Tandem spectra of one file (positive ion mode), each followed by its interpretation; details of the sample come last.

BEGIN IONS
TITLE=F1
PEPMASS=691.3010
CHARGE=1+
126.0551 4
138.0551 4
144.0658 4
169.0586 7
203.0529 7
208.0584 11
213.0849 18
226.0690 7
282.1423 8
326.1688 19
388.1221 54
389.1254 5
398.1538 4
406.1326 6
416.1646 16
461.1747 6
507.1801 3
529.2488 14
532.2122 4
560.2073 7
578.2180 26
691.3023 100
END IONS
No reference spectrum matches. Ranked ion formulas (unconfirmed): C41H43N2O8+ 0.09. Precursor loses C6H10O5 to 529.2488. By mass alone: 144.0658 C6H10NO3+, 138.0551 C7H8NO2+, 126.0551 C6H8NO2+. Observed at 2.4 min.

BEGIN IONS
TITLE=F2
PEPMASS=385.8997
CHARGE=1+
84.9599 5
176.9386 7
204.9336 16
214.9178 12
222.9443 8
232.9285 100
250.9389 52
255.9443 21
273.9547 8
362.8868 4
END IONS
Reads as inorganic or metal-containing ion. (p = 0.80). Observed at 66.3 min.

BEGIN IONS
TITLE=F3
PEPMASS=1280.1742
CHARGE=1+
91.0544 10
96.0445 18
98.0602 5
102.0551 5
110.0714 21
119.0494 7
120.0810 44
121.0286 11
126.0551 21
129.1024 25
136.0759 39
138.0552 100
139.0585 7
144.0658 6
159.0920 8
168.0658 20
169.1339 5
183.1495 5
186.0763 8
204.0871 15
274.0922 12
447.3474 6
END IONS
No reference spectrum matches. No formula scored well. By mass alone: 169.1339 C9H17N2O+, 168.0658 C8H10NO3+, 159.0920 C10H11N2+, 144.0658 C6H10NO3+, 138.0552 C7H8NO2+, 136.0759 C8H10NO+, 129.1024 C6H13N2O+, 126.0551 C6H8NO2+, 120.0810 C8H10N+, 110.0714 C5H8N3+, 102.0551 C4H8NO2+, 96.0445 C5H6NO+, 91.0544 C7H7+. Possible markers: 136.0759 (tyrosine immonium), 120.0810 (phenylalanine immonium), 110.0714 (histidine immonium). Observed at 52.4 min.

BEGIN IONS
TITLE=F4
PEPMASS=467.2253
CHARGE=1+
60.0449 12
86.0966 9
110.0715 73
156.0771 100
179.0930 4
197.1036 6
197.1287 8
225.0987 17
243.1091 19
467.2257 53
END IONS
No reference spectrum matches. Ranked ion formulas (unconfirmed): C20H31N6O7+ 0.41. By mass alone: 156.0771 C6H10N3O2+, 110.0715 C5H8N3+, 86.0966 C5H12N+, 60.0449 C2H6NO+. Possible markers: 110.0715 (histidine immonium). Observed at 3.1 min.

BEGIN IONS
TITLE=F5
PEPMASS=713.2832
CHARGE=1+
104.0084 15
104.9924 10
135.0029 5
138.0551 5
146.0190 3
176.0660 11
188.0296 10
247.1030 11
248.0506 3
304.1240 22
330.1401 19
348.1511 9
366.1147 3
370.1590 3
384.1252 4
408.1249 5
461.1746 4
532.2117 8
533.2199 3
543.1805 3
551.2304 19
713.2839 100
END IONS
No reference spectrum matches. No formula scored well. Precursor loses C6H10O5 to 551.2304, C6H12O6 to 533.2199. By mass alone: 138.0551 C7H8NO2+. Observed at 2.4 min.

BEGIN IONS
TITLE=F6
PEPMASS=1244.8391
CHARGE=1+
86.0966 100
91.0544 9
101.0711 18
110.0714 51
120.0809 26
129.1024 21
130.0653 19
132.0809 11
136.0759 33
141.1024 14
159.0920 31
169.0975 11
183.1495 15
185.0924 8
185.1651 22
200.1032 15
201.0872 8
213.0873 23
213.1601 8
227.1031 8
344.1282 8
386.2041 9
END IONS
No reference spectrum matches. No formula scored well. By mass alone: 169.0975 C8H13N2O2+, 159.0920 C10H11N2+, 141.1024 C7H13N2O+, 136.0759 C8H10NO+, 132.0809 C9H10N+, 130.0653 C9H8N+, 129.1024 C6H13N2O+, 120.0809 C8H10N+, 110.0714 C5H8N3+, 101.0711 C4H9N2O+, 91.0544 C7H7+, 86.0966 C5H12N+. Possible markers: 159.0920 (tryptophan immonium), 136.0759 (tyrosine immonium), 130.0653 (indole methylene). Observed at 52.3 min.

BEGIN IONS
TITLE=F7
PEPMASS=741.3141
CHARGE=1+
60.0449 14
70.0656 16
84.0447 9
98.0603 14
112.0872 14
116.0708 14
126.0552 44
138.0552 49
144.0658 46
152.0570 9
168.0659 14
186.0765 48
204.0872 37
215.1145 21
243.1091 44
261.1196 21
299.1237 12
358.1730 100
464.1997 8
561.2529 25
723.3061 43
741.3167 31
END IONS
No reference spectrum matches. No formula scored well. Precursor loses H2O to 723.3061, C6H12O6 to 561.2529. By mass alone: 168.0659 C8H10NO3+, 144.0658 C6H10NO3+, 138.0552 C7H8NO2+, 126.0552 C6H8NO2+, 116.0708 C5H10NO2+, 112.0872 C5H10N3+, 98.0603 C5H8NO+, 84.0447 C4H6NO+, 70.0656 C4H8N+, 60.0449 C2H6NO+. Possible markers: 70.0656 (proline immonium). Observed at 1.2 min.

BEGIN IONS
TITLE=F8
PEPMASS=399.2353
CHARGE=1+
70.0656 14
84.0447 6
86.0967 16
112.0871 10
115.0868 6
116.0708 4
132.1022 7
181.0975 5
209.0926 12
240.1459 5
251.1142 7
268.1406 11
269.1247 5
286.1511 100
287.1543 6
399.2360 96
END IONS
Likely magnesium adduct ion: MgC18H35N2O6+. (p = 0.51). Observed at 5.9 min.

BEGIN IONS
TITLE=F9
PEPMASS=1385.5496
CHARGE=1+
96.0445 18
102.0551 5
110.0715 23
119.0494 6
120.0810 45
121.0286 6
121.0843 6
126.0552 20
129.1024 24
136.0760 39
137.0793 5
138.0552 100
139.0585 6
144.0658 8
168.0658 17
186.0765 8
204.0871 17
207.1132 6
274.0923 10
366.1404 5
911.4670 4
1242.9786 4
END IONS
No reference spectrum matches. No formula scored well. By mass alone: 168.0658 C8H10NO3+, 144.0658 C6H10NO3+, 138.0552 C7H8NO2+, 136.0760 C8H10NO+, 129.1024 C6H13N2O+, 126.0552 C6H8NO2+, 120.0810 C8H10N+, 110.0715 C5H8N3+, 96.0445 C5H6NO+. Possible markers: 136.0760 (tyrosine immonium), 120.0810 (phenylalanine immonium), 110.0715 (histidine immonium). Observed at 52.5 min.

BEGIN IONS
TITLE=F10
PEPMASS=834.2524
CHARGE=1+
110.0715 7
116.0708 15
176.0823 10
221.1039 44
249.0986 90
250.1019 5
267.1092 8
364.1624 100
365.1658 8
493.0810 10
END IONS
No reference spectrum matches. No formula scored well. By mass alone: 116.0708 C5H10NO2+, 110.0715 C5H8N3+. Observed at 1.5 min.

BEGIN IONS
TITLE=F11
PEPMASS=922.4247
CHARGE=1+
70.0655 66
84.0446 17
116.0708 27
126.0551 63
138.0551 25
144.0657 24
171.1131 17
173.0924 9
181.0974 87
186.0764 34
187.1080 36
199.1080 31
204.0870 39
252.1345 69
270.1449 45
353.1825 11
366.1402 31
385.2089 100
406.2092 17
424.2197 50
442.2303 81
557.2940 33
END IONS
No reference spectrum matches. No formula scored well. By mass alone: 173.0924 C7H13N2O3+, 171.1131 C8H15N2O2+, 144.0657 C6H10NO3+, 138.0551 C7H8NO2+, 126.0551 C6H8NO2+, 116.0708 C5H10NO2+, 84.0446 C4H6NO+, 70.0655 C4H8N+. Possible markers: 84.0446 (glutamate or glutamine fragment), 70.0655 (proline immonium). Observed at 4.5 min.

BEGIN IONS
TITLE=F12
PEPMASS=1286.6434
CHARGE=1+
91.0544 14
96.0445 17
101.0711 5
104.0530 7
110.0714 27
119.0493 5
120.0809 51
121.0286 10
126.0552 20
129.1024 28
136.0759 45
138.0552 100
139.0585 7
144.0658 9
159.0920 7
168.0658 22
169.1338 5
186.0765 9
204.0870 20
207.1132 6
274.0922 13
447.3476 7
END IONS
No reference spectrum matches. No formula scored well. By mass alone: 169.1338 C9H17N2O+, 168.0658 C8H10NO3+, 159.0920 C10H11N2+, 144.0658 C6H10NO3+, 138.0552 C7H8NO2+, 136.0759 C8H10NO+, 129.1024 C6H13N2O+, 126.0552 C6H8NO2+, 120.0809 C8H10N+, 110.0714 C5H8N3+, 101.0711 C4H9N2O+, 96.0445 C5H6NO+, 91.0544 C7H7+. Possible markers: 136.0759 (tyrosine immonium), 120.0809 (phenylalanine immonium), 110.0714 (histidine immonium). Observed at 52.5 min.

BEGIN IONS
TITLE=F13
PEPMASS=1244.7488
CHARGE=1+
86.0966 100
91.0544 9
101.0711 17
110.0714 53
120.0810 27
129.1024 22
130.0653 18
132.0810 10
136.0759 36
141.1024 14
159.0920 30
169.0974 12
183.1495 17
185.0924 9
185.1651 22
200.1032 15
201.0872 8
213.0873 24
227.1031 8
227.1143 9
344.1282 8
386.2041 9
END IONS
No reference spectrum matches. No formula scored well. By mass alone: 169.0974 C8H13N2O2+, 159.0920 C10H11N2+, 141.1024 C7H13N2O+, 136.0759 C8H10NO+, 132.0810 C9H10N+, 130.0653 C9H8N+, 129.1024 C6H13N2O+, 120.0810 C8H10N+, 110.0714 C5H8N3+, 101.0711 C4H9N2O+, 91.0544 C7H7+, 86.0966 C5H12N+. Possible markers: 159.0920 (tryptophan immonium), 136.0759 (tyrosine immonium), 130.0653 (indole methylene). Observed at 52.3 min.

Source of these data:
Sample origin: Micrurus nigrocinctus
MS platform: Q Exactive
Preparation in this study: Venom analysed by top-down LC-MS/MS on a Q Exactive, either native or after disulfide reduction.
Treatment: native (no reduction)
Material: venom
Data set: Micrurus Top-down Venom Proteomics
